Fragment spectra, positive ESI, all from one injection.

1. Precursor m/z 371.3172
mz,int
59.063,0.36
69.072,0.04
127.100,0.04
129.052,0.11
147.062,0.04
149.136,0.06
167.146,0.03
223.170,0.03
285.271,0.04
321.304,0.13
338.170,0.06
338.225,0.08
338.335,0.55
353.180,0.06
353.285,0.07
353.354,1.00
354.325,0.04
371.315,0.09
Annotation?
Tentative composition C22H43O4+. The call may need more than this one scan. Much of the strong signal is not assigned to this ion. Observed at 5.1 min.

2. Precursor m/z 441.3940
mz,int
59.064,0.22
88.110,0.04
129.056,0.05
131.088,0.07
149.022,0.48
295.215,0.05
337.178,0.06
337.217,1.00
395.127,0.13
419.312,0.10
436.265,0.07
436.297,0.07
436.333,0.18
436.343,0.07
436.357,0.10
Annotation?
Tentative composition C27H53O4+. Another ion of the same compound would help confirm this. Much of the strong signal is not assigned to this ion. Observed at 5.2 min.

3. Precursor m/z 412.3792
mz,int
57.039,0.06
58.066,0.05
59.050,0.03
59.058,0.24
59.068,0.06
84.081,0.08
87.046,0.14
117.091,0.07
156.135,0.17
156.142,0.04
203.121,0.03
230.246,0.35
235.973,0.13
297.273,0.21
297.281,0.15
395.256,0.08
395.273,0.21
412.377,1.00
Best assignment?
Tentative composition C25H50NO3+. Observed at 5.2 min.

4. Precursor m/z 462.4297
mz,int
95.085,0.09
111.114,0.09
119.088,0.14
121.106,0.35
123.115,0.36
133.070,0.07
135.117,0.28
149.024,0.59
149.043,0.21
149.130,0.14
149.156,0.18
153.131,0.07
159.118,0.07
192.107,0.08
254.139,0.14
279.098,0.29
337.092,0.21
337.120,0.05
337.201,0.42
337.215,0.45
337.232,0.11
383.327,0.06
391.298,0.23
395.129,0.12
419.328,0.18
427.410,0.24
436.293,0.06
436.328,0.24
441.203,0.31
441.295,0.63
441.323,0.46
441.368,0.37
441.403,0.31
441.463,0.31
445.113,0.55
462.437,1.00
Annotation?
Fragments with one fitting formula: 159.118 C12H15+, 135.117 C10H15+, 95.085 C7H11+. No formula scored well. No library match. Observed at 5.2 min.

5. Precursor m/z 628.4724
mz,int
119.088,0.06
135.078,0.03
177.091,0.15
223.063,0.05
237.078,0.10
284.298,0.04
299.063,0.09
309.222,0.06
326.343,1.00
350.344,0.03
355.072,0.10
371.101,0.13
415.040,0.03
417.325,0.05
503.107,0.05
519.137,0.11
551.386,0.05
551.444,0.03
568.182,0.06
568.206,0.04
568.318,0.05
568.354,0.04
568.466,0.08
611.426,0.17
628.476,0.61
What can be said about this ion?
Tentative composition C34H66N3O5S+. Observed at 4.3 min.
Peaks: 119.088 C6H15S+; 177.091 C11H13O2+; 223.063 C8H15O5S+; 326.343 C21H44NO+; 551.386 C31H55N2O4S+; 568.466 C32H62N3O5+; 628.476 precursor
Ranked candidates for C34H65N3O5S [M+H]+: Squalamine, CC(C)C(CCC(C)C1CCC2C3C(O)CC4CC(NCCCNCCCCN)CCC4(C)C3CCC12C)OS(=O)(=O)O, p=0.10; something else, p=0.90

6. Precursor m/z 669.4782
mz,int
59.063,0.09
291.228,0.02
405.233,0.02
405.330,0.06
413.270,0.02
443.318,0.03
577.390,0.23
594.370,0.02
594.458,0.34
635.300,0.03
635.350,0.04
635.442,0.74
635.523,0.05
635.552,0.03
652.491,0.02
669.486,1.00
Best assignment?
Formula candidates: C33H70N2O9P+ 0.15. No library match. Observed at 4.4 min.

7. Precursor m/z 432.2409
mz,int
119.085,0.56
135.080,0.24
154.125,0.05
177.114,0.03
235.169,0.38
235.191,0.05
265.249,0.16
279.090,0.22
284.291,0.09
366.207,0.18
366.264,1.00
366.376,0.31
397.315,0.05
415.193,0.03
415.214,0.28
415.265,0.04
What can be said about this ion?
Precursor loses NH3 to 415.214. Formula candidates: C21H38NO6S+ 0.60. The first would be C21H34O6S as [M+NH4]+. Under C21H38NO6S+: fragments: 415.214 C21H35O6S+, 366.264 C21H36NO4+, 279.090 C11H19O6S+, 235.191 C12H27O4+, 235.169 C15H23O2+, 135.080 C9H11O+, 119.085 C9H11+. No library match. Observed at 5.0 min.

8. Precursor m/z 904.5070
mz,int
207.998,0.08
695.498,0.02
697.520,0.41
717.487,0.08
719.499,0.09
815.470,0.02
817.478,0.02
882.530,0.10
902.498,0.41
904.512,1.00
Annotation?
Tentative composition C50H76NNaO10P+. Another ion of the same compound would help confirm this. Observed at 4.8 min.

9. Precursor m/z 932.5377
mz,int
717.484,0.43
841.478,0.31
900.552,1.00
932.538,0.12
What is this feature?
Tentative composition C52H80NNaO10P+. Another ion of the same compound would help confirm this. Observed at 5.5 min.

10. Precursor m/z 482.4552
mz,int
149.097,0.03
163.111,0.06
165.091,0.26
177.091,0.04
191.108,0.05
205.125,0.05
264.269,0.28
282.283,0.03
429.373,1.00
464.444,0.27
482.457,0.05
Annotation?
The ion is C30H60NO3+. Much of the strong signal is not assigned to this ion. Observed at 5.5 min.

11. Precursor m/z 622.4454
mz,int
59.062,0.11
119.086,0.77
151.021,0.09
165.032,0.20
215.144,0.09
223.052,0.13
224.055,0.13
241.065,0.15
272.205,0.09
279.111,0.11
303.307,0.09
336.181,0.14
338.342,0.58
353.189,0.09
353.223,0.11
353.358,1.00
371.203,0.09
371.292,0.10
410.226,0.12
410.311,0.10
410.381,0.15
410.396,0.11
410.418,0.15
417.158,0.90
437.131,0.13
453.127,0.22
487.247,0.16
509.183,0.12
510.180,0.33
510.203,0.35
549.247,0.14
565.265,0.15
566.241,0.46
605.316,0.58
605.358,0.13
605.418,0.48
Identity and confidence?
Precursor loses NH3 to 605.418. Fragments with one fitting formula: 119.086 C9H11+. No formula scored well. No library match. Observed at 5.1 min.

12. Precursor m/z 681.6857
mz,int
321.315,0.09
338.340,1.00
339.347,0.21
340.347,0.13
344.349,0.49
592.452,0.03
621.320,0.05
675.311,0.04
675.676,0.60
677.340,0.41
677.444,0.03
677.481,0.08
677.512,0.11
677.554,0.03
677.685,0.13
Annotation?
A weak lead: Cer 43:1;O2, C43H85NO3, [M+NH4]+. Much of the strong signal is not assigned to this ion. Observed at 4.5 min.

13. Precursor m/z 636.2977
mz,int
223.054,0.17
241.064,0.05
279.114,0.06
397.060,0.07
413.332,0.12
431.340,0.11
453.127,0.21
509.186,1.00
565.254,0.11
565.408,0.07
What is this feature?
Formula candidates: C30H47NNaO12+ 0.14. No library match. Observed at 4.7 min.

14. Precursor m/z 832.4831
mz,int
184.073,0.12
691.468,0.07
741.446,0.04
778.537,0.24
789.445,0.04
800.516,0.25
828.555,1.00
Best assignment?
Tentative composition C47H72NNaO8P+. Another ion of the same compound would help confirm this. Much of the strong signal is not assigned to this ion. Observed at 5.4 min.

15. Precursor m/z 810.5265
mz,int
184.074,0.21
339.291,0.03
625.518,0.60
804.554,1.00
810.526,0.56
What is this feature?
The ion is C42H78NNaO10P+. Another ion of the same compound would help confirm this. Observed at 5.5 min.

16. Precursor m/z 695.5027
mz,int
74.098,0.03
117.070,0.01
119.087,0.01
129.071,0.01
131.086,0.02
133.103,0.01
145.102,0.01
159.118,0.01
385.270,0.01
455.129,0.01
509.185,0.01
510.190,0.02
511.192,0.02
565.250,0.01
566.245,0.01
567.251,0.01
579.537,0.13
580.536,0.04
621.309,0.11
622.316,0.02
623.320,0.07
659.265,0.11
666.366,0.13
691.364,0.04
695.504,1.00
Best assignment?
Fragments with one fitting formula: 159.118 C12H15+, 145.102 C11H13+, 133.103 C10H13+, 131.086 C10H11+, 117.070 C9H9+, 74.098 C4H12N+. No formula scored well. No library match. Observed at 4.7 min.

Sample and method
Sample origin: Mus musculus
Time: 1 year old
Genotype: wild type
Material: retinal tissue
Data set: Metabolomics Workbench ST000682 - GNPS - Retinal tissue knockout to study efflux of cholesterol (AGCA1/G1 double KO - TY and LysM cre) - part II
Keywords: Metabolomics Workbench, ST000682, MS analysis
Repository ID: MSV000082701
